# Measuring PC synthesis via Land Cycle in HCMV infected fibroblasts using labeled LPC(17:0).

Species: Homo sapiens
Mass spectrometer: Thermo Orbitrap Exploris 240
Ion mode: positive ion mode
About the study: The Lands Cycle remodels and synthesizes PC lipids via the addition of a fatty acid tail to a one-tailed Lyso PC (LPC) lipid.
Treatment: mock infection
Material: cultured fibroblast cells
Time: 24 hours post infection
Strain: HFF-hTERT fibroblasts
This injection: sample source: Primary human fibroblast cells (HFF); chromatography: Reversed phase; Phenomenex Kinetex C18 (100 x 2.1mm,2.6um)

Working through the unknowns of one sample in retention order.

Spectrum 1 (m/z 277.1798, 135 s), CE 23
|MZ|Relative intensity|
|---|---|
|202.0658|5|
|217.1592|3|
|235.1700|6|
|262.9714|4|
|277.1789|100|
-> Best ion formula, uncertain: C17H25O3+. Estimated probability 0.89. The spectrum may be mixed.
Peak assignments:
- 217.1592 = C15H21O+ (C2H4O2 lost)
- 235.1700 = C15H23O2+ (C2H2O lost)
- 277.1789 = C17H25O3+ (precursor)
Chance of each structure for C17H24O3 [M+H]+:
- C=C(C)C1CCC(C)(OC(C)=O)C2CC(=O)C(C)=C2C1 14%
- CC(=O)OC1C(=O)C(=C(C)C)CC2(C)C1=CCCC2C 7%
- CC(=O)OCC1=C2CC3CCC(C)C2(CC1=O)C3(C)C 6%
- CC(=O)OC12CCC(C)C3(CC(=O)C(C)=C3C1)C2(C)C 5%
- C=C(C)C1CCC2(C)CC(=O)C(OC(C)=O)C(C)=C2C1 4%
- none of these 64%

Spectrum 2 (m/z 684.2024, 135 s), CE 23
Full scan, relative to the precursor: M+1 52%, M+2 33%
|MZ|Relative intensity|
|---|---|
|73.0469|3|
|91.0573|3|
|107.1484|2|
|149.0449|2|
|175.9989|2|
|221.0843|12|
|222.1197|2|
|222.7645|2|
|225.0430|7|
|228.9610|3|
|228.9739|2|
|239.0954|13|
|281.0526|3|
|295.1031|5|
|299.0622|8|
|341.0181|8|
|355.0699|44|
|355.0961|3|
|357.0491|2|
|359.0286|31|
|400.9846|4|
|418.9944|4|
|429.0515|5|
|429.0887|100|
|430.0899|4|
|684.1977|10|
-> Likely siloxane background ion. Estimated probability 0.95.

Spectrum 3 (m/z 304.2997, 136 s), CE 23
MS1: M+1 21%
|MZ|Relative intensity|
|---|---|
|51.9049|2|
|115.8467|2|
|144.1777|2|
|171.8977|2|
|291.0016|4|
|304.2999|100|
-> Best ion formula, uncertain: C21H38N+.

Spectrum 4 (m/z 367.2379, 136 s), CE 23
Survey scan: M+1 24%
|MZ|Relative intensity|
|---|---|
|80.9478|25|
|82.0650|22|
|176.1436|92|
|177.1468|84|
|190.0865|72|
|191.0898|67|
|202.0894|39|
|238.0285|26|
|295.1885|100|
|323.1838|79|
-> Best ion formula, uncertain: C23H31N2O2+. Some main peaks are unassigned, so the spectrum may be mixed.

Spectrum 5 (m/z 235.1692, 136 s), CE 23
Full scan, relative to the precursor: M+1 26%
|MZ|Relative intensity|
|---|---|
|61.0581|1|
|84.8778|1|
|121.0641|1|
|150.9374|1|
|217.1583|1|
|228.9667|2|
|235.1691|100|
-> Best ion formula, uncertain: C15H23O2+.

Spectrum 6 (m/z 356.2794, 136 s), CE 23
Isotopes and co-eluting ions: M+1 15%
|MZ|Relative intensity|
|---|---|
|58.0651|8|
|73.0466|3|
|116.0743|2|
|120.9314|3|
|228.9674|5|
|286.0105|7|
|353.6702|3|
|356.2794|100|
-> Best ion formula, uncertain: C20H38NO4+.

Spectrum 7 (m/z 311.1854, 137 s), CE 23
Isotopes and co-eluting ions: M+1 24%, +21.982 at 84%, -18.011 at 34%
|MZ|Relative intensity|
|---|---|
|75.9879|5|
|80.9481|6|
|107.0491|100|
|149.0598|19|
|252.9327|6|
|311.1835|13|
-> Best ion formula, uncertain: C17H27O5+. Another ion of the same compound would help confirm this. Estimated probability 0.75.
Peak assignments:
- 107.0491 = C7H7O+
- 149.0598 = C9H9O2+
- 311.1835 = C17H27O5+ (precursor)

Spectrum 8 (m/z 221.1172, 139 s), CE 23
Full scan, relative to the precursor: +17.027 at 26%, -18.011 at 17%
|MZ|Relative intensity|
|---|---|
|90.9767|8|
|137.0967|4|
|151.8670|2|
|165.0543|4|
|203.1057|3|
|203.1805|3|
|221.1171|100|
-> Best ion formula, uncertain: C13H17O3+.
